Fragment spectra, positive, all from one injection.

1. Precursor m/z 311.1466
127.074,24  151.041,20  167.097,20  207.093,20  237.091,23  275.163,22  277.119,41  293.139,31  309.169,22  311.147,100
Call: Tentative composition C14H24NaO6+. This ion alone may not settle the call. tR 167 s.

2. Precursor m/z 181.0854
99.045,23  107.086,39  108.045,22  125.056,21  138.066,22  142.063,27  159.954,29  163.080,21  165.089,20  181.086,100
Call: Tentative composition C10H13O3+. tR 135 s.

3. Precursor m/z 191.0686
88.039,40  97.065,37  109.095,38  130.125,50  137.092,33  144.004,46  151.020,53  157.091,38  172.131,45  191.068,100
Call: Composition C9H12NaO3+; not identified further. This ion alone may not settle the call. Much of the strong signal is not assigned to this ion. tR 124 s.

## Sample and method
MS platform: maXis
Study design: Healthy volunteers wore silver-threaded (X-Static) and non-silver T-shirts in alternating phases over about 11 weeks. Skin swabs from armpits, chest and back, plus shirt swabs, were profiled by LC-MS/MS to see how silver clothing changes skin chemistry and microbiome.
Run type: blank
Method: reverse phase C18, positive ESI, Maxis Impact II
Project: Lululemon clothes study
